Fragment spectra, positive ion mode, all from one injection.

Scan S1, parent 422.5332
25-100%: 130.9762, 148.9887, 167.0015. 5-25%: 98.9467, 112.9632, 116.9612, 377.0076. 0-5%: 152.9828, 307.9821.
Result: Likely inorganic or metal-containing ion. Observed at 0.1 min.

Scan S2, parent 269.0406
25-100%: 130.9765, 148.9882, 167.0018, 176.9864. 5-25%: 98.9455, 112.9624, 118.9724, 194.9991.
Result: Likely inorganic or metal-containing ion. Observed at 0.2 min.

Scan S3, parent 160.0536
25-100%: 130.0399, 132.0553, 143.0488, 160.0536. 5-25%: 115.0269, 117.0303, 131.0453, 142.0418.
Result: No confident match or formula. Observed at 0.6 min.

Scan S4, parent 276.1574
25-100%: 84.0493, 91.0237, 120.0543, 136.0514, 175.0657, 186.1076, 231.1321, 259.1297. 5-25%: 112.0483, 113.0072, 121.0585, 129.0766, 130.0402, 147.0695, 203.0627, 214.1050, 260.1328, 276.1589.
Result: Neutral losses: NH3 to 259.1297. Observed at 0.8 min.

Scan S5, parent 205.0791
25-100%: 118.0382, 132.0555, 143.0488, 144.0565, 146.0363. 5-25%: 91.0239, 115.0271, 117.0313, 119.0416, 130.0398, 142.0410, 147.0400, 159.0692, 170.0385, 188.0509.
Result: No confident match or formula. Observed at 0.9 min.

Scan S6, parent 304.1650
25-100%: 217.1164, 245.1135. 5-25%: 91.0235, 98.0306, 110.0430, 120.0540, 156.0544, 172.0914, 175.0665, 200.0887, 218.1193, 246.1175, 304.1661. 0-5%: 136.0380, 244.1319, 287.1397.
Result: Reads as magnesium adduct ion (MgC14H29O3Cl+). Observed at 1.1 min.

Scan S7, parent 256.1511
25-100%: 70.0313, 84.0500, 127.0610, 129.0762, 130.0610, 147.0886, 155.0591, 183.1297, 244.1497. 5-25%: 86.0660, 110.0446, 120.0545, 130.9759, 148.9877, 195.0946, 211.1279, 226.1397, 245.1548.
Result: Neutral losses: CH2O to 226.1397. Observed at 1.2 min.

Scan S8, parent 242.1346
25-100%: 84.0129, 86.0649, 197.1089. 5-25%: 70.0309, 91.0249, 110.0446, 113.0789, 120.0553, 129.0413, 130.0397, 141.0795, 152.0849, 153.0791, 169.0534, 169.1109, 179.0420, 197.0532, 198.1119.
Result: No confident match or formula. Observed at 1.3 min.

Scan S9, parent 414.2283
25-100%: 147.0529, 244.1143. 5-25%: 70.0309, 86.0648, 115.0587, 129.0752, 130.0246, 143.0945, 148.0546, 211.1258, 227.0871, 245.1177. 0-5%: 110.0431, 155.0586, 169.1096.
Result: Reads as magnesium adduct ion (MgC18H36N3O4S+). Observed at 1.4 min.

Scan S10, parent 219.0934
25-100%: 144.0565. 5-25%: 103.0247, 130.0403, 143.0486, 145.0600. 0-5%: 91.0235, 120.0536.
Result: Likely inorganic or metal-containing ion. A better scan would help confirm this. Observed at 1.7 min.

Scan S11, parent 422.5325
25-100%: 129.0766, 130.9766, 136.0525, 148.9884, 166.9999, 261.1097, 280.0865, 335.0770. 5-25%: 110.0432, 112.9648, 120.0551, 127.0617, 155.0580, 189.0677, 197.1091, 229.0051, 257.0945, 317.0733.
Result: Likely inorganic or metal-containing ion. A better scan would help confirm this. Observed at 1.7 min.

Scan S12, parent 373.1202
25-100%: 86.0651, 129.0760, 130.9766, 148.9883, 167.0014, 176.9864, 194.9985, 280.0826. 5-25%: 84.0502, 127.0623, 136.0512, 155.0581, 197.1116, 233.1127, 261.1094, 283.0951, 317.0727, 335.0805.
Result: Not annotated. Observed at 1.7 min.

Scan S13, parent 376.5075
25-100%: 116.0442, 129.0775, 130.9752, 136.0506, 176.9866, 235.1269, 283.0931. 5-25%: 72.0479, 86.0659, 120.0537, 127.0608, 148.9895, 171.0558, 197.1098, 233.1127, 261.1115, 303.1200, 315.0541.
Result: Likely inorganic or metal-containing ion. A better scan would help confirm this. Observed at 1.8 min.

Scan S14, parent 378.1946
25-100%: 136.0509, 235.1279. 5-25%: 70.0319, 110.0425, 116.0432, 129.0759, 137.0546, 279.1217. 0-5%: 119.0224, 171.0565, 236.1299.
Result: Reads as magnesium adduct ion (MgC11H31N4O7Na+). Observed at 2.1 min.

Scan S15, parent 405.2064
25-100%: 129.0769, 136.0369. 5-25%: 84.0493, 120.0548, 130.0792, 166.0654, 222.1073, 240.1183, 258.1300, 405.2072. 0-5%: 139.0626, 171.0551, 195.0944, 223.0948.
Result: Reads as magnesium adduct ion (MgC14H34N2O8Na+). Observed at 2.3 min.

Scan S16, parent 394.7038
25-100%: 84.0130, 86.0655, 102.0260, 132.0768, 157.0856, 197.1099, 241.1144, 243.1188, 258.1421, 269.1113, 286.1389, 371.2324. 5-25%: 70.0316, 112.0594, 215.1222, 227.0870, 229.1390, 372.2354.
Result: Fragments with one fitting formula: 157.0856 C8H13O3+. Observed at 2.7 min.

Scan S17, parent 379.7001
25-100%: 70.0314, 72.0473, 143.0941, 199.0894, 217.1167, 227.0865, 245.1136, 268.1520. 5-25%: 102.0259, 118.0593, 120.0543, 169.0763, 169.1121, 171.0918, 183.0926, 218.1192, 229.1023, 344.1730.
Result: Fragments with one fitting formula: 171.0918 C11H11N2+, 169.0763 C11H9N2+. Observed at 3.2 min.

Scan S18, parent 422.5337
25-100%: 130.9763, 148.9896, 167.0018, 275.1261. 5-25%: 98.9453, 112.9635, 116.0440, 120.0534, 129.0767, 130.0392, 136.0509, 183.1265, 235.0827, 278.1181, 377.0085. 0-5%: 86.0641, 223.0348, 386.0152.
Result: Likely inorganic or metal-containing ion. A better scan would help confirm this. Observed at 4.0 min.

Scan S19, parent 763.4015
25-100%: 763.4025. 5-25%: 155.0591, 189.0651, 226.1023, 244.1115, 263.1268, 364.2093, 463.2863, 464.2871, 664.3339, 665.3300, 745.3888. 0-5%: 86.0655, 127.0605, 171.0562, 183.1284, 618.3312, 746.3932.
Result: Neutral losses: H2O to 745.3888. Observed at 4.0 min.

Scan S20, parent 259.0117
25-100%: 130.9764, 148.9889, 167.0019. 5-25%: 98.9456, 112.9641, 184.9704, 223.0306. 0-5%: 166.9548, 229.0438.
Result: Likely inorganic or metal-containing ion. A better scan would help confirm this. Observed at 4.5 min.

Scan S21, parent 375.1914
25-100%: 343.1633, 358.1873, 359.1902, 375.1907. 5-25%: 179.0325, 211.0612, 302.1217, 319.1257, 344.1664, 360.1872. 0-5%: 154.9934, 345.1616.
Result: Ion formula probably C20H27N2O5+. Another ion of the same compound would help confirm this. Observed at 4.6 min.

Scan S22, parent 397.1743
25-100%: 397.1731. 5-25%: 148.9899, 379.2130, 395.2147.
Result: Ion formula probably C20H26N2NaO5+. A better scan would help confirm this. Observed at 4.6 min.

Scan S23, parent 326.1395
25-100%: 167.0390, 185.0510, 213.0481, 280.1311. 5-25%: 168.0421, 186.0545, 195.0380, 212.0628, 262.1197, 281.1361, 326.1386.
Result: Ion formula probably C19H20NO4+. Much of the strong signal is not assigned to this ion. Observed at 4.6 min.

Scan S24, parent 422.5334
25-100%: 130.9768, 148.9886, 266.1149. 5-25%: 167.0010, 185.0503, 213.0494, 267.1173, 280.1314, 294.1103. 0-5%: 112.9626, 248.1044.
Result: Likely inorganic or metal-containing ion. A better scan would help confirm this. Observed at 4.6 min.

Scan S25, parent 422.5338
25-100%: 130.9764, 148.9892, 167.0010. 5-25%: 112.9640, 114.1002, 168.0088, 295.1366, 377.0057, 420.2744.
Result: Likely inorganic or metal-containing ion. Observed at 5.4 min.

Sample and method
Organism or sample type: Staphylococcus sp.
Acquired on: impact HD
Study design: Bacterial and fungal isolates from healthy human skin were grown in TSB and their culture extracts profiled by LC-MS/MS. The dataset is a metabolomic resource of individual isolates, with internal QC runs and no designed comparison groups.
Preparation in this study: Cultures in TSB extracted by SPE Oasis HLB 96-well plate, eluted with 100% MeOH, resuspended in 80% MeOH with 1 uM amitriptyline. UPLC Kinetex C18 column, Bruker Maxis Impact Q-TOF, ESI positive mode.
Run details: material: culture extract of skin isolate; medium: TSB; setting: human skin isolate; extract: SPE HLB, 100% MeOH elution
Title: Human Skin Microbiome Isolates
Tags: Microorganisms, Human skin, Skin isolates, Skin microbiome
